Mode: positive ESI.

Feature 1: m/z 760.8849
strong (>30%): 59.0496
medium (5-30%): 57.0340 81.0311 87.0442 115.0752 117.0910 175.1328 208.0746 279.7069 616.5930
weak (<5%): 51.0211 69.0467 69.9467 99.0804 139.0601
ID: Fragments with one fitting formula: 117.0910 C6H13O2+, 115.0752 C6H11O2+, 87.0442 C4H7O2+, 59.0496 C3H7O+, 57.0340 C3H5O+. It comes off at 11.3 min.

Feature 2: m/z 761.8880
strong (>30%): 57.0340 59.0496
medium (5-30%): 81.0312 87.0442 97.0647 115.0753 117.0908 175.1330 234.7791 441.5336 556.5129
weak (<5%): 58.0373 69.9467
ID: Fragments with one fitting formula: 117.0908 C6H13O2+, 115.0753 C6H11O2+, 97.0647 C6H9O+, 87.0442 C4H7O2+, 59.0496 C3H7O+. It comes off at 11.3 min.

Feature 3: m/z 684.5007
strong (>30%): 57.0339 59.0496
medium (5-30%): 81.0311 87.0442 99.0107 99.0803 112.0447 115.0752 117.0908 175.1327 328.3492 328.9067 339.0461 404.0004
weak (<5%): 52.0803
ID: Fragments with one fitting formula: 117.0908 C6H13O2+, 115.0752 C6H11O2+, 99.0803 C6H11O+, 87.0442 C4H7O2+, 59.0496 C3H7O+, 57.0339 C3H5O+. It comes off at 11.3 min.

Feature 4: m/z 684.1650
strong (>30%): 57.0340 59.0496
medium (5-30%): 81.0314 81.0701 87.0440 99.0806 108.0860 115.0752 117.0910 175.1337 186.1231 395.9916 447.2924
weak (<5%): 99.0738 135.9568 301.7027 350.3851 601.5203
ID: Fragments with one fitting formula: 117.0910 C6H13O2+, 115.0752 C6H11O2+, 99.0806 C6H11O+, 87.0440 C4H7O2+, 81.0701 C6H9+, 59.0496 C3H7O+, 57.0340 C3H5O+. It comes off at 11.4 min.

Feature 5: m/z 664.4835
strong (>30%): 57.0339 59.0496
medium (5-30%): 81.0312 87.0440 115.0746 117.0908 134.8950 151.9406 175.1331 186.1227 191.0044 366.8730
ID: Fragments with one fitting formula: 117.0908 C6H13O2+, 87.0440 C4H7O2+, 59.0496 C3H7O+, 57.0339 C3H5O+. It comes off at 11.4 min.

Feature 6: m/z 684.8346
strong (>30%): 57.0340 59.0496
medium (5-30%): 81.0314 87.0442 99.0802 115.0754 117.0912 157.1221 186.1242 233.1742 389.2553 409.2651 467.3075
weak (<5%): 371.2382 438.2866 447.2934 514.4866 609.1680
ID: Fragments with one fitting formula: 157.1221 C9H17O2+, 117.0912 C6H13O2+, 115.0754 C6H11O2+, 99.0802 C6H11O+, 87.0442 C4H7O2+, 59.0496 C3H7O+, 57.0340 C3H5O+. It comes off at 11.4 min.

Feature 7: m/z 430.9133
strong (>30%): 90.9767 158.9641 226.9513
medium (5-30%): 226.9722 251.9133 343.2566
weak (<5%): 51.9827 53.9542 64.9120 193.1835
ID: Probably not a sample metabolite as such: salt cluster ion, C6H6O12Na7+. Confidence 0.84. It comes off at 11.4 min.

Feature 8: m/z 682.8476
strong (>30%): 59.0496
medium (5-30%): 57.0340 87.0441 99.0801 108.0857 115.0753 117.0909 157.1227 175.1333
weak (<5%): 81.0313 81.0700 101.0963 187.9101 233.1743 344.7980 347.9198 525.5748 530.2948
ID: Fragments with one fitting formula: 157.1227 C9H17O2+, 117.0909 C6H13O2+, 115.0753 C6H11O2+, 99.0801 C6H11O+, 87.0441 C4H7O2+, 59.0496 C3H7O+, 57.0340 C3H5O+. It comes off at 11.4 min.

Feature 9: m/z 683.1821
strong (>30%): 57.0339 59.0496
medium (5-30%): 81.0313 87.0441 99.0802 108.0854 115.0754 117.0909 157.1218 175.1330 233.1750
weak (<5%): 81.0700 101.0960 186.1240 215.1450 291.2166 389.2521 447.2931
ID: Fragments with one fitting formula: 157.1218 C9H17O2+, 117.0909 C6H13O2+, 115.0754 C6H11O2+, 99.0802 C6H11O+, 87.0441 C4H7O2+, 59.0496 C3H7O+, 57.0339 C3H5O+. It comes off at 11.5 min.

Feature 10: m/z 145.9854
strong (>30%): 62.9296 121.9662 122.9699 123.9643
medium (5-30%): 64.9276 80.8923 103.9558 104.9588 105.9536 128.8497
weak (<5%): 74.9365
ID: Likely inorganic or metal-containing ion. Confidence 0.80. It comes off at 11.6 min.

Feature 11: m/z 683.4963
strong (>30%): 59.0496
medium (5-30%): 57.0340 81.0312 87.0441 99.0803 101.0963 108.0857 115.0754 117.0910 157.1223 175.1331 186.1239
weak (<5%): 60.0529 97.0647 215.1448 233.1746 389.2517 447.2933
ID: Fragments with one fitting formula: 157.1223 C9H17O2+, 117.0910 C6H13O2+, 115.0754 C6H11O2+, 101.0963 C6H13O+, 99.0803 C6H11O+, 87.0441 C4H7O2+, 59.0496 C3H7O+, 57.0340 C3H5O+. It comes off at 11.6 min.

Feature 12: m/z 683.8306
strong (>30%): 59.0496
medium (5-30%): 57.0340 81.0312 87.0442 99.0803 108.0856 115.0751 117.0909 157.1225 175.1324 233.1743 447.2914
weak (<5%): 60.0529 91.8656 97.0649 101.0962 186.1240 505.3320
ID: Fragments with one fitting formula: 157.1225 C9H17O2+, 117.0909 C6H13O2+, 115.0751 C6H11O2+, 99.0803 C6H11O+, 87.0442 C4H7O2+, 59.0496 C3H7O+, 57.0340 C3H5O+. It comes off at 11.7 min.

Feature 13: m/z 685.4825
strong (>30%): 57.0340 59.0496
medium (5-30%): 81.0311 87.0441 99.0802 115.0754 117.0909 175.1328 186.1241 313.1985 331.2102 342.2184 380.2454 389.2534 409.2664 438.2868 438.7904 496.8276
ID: Fragments with one fitting formula: 117.0909 C6H13O2+, 115.0754 C6H11O2+, 99.0802 C6H11O+, 87.0441 C4H7O2+, 59.0496 C3H7O+, 57.0340 C3H5O+. It comes off at 11.7 min.

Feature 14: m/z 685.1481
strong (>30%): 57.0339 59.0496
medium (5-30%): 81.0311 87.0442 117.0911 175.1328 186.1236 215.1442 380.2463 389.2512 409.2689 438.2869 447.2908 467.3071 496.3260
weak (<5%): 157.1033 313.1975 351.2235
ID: Fragments with one fitting formula: 117.0911 C6H13O2+, 87.0442 C4H7O2+, 59.0496 C3H7O+, 57.0339 C3H5O+. It comes off at 11.7 min.

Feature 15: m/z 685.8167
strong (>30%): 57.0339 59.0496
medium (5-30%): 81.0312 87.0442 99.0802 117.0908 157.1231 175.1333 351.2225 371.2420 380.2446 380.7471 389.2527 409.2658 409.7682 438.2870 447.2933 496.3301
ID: Fragments with one fitting formula: 117.0908 C6H13O2+, 99.0802 C6H11O+, 87.0442 C4H7O2+, 59.0496 C3H7O+, 57.0339 C3H5O+. It comes off at 11.7 min.

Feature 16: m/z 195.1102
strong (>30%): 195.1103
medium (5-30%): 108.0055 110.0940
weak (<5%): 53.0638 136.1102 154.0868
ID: Likely formula C8H16N2O2 ([M+Na]+, ion C8H16N2NaO2+). A better scan would help confirm this. Confidence 0.89. It comes off at 11.7 min.
Peak formulas, by exact mass: m/z 108.0055 C3H3NNaO2+; m/z 110.0940 C5H13NNa+; m/z 136.1102 C7H15NNa+; m/z 154.0868 C8H12NO2+; m/z 195.1103 C8H16N2NaO2+ precursor

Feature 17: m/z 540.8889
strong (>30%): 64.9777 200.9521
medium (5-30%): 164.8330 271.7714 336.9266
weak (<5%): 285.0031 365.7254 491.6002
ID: Likely inorganic or metal-containing ion. Confidence 0.80. It comes off at 11.8 min.

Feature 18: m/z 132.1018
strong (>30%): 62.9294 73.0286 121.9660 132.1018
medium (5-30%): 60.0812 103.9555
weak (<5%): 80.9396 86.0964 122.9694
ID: Likely formula C6H14NO2 ([M]+, ion C6H14NO2+). Some main peaks are unassigned, so the spectrum may be mixed. It comes off at 11.8 min.

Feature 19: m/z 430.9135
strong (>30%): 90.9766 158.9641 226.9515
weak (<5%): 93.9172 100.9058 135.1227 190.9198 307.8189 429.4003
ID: Probably not a sample metabolite as such: salt cluster ion, C6H6O12Na7+. Confidence 0.84. It comes off at 11.8 min.

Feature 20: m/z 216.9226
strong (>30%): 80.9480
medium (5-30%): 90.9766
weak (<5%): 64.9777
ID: Probably not a sample metabolite as such: salt cluster ion, C2H2O4ClNa4+. A better scan would help confirm this. Confidence 0.95. It comes off at 11.8 min.

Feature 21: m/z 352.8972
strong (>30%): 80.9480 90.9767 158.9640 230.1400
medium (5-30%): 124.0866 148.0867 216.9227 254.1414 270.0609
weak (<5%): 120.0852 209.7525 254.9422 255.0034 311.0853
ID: Likely inorganic or metal-containing ion. Confidence 0.80. It comes off at 11.8 min.

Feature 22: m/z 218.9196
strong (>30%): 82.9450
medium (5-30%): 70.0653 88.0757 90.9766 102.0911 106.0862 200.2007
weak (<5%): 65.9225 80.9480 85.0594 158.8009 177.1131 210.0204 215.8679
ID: No annotation. It comes off at 11.8 min.

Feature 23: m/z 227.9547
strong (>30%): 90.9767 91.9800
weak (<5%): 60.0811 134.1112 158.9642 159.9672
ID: Likely inorganic or metal-containing ion. Confidence 0.80. It comes off at 11.8 min.

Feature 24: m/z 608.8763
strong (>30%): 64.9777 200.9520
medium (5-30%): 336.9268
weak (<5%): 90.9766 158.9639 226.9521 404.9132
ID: Likely inorganic or metal-containing ion. Confidence 0.80. It comes off at 11.9 min.

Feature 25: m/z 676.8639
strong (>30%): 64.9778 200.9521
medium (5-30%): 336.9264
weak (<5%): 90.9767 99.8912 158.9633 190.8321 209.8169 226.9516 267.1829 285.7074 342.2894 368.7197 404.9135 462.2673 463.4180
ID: Likely inorganic or metal-containing ion. Confidence 0.80. It comes off at 11.9 min.

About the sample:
Source given for the study: environmental samples
Instrument: Q Exactive
Preparation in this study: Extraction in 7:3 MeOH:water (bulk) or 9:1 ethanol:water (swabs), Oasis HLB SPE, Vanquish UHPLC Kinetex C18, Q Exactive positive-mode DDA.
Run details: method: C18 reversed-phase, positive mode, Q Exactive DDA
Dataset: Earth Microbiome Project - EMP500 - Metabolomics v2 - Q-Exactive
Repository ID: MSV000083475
